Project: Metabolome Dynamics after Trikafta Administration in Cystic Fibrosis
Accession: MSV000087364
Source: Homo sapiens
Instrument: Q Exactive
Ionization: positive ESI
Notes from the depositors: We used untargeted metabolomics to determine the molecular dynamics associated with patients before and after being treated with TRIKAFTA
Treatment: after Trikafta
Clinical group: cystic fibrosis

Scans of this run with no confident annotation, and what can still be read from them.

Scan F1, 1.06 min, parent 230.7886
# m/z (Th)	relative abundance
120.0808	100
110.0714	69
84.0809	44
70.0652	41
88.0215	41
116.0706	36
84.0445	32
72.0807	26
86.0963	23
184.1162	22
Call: No confident formula. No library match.

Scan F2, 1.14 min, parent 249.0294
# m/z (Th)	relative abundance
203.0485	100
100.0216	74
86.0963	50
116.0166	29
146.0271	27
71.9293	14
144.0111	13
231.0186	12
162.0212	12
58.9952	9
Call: Probably not a sample metabolite as such: iron adduct ion, FeC7H15NO5+. Estimated probability 0.89.

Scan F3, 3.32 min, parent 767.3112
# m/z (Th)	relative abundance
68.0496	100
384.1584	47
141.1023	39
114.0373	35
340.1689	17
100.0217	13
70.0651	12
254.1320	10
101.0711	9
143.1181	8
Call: Tentatively CC(O)C(C(=O)N1CC(SC2=C(C(=O)O)N3C(=O)C(C(C)O)C3C2C)CC1C(=O)N(C)C)C1NC(C(=O)O)=C(SC2CNC(C(=O)N(C)C)C2)C1C or a related isomer (C34H50N6O10S2, [M+H]+). Class: Lactams. Estimated probability 0.50.
Peak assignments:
68.0496 C4H6N+
70.0651 C4H8N+
100.0217 C4H6NS+
101.0711 C4H9N2O+
114.0373 C5H8NS+
141.1023 C7H13N2O+
143.1181 C7H15N2O+
254.1320 C12H20N3OS+
Possible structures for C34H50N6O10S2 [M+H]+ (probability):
CC(O)C(C(=O)N1CC(SC2=C(C(=O)O)N3C(=O)C(C(C)O)C3C2C)CC1C(=O)N(C)C)C1NC(C(=O)O)=C(SC2CNC(C(=O)N(C)C)C2)C1C (0.23)
CC(O)C(C(=O)O)C1C(C)C(SC2CNC(C(=O)N(C)C)C2)=C(C(=O)O)N1C(=O)C1=C(SC2CNC(C(=O)N(C)C)C2)C(C)C2C(C(C)O)C(=O)N12 (0.15)
CC(O)C(C(=O)N1CC(SC2=C(C(=O)O)N3C(=O)C(C(C)O)C3C2C)CC1C(=O)N(C)C)C1N=C(C(=O)O)C(SC2CNC(C(=O)N(C)C)C2)C1C (0.09)
CC(O)C(C(=O)OC(C)C1C(=O)N2C(C(=O)O)=C(SC3CNC(C(=O)N(C)C)C3)C(C)C12)C1NC(C(=O)O)=C(SC2CNC(C(=O)N(C)C)C2)C1C (0.09)
CC(O)C(C(=O)O)C1NC(C(=O)O)=C(SC2CC(C(=O)N(C)C)N(C(=O)C3=C(SC4CNC(C(=O)N(C)C)C4)C(C)C4C(C(C)O)C(=O)N34)C2)C1C (0.07)
none of these (0.37)

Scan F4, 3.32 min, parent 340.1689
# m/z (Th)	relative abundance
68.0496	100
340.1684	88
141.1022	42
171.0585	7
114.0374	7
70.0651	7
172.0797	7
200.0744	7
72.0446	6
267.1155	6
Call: Likely formula C16H25N3O3S ([M+H]+, ion C16H26N3O3S+). Estimated probability 0.76.
Peak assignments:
68.0496 C4H6N+
70.0651 C4H8N+
72.0446 C3H6NO+
114.0374 C5H8NS+
141.1022 C7H13N2O+ loss of C9H13NO2S
171.0585 C7H11N2OS+ loss of C9H15NO2
172.0797 C8H14NOS+ loss of C8H12N2O2
200.0744 C9H14NO2S+ loss of C7H12N2O
267.1155 C13H19N2O2S+ loss of C3H7NO
340.1684 precursor

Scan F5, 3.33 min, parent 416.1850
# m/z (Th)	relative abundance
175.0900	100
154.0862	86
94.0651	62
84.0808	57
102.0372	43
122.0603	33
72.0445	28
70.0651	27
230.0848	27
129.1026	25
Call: Best ion formula, uncertain: C18H30N3O6S+. Estimated probability 0.59.
Peak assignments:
70.0651 C4H8N+
72.0445 C3H6NO+
84.0808 C5H10N+
94.0651 C6H8N+
102.0372 C4H8NS+
122.0603 C7H8NO+
129.1026 C6H13N2O+
154.0862 C8H12NO2+
175.0900 C7H15N2OS+
230.0848 C10H16NO3S+ loss of C8H14N2O3
Possible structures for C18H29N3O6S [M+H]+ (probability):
COC(=O)C(C(C)O)C1N=C(C(=O)O)C(SC2CNC(C(=O)N(C)C)C2)C1C (in silico) (0.10)
CC(O)C(C(=O)O)C1C(C)C(SC2CNC(C(=O)N(C)C)C2)=C(C(=O)O)N1C (in silico) (0.03)
none of these (0.87)

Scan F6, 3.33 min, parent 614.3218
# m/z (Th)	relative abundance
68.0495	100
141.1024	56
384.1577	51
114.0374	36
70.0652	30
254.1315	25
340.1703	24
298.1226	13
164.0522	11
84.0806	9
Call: By mass alone: 141.1024 C7H13N2O+, 84.0806 C5H10N+, 70.0652 C4H8N+, 68.0495 C4H6N+. Possible markers: 70.0652 (proline immonium). No confident formula. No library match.

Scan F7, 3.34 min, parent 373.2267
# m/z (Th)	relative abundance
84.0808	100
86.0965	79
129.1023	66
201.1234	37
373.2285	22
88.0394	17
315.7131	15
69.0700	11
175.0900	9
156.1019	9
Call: By mass alone: 156.1019 C8H14NO2+, 129.1023 C6H13N2O+, 88.0394 C3H6NO2+, 86.0965 C5H12N+, 84.0808 C5H10N+, 69.0700 C5H9+. Possible markers: 86.0965 (leucine or isoleucine immonium), 84.0808 (lysine or pipecolate immonium). Formula candidates: C17H33N4O3S+ 0.37. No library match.

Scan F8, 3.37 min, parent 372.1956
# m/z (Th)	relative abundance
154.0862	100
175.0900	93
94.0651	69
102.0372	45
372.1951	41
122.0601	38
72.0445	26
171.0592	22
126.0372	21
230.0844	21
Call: Best ion formula, uncertain: C17H30N3O4S+. Estimated probability 0.88.
Peak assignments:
72.0445 C3H6NO+
94.0651 C6H8N+
102.0372 C4H8NS+
122.0601 C7H8NO+
126.0372 C6H8NS+
154.0862 C8H12NO2+
171.0592 C7H11N2OS+
175.0900 C7H15N2OS+ loss of C10H15NO3
230.0844 C10H16NO3S+ loss of C7H14N2O
372.1951 precursor

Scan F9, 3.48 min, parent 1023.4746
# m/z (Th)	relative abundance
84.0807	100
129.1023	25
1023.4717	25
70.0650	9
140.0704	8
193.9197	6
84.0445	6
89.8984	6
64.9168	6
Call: By mass alone: 140.0704 C7H10NO2+, 129.1023 C6H13N2O+, 84.0807 C5H10N+, 84.0445 C4H6NO+, 70.0650 C4H8N+. Possible markers: 84.0807 (lysine or pipecolate immonium). No confident formula. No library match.
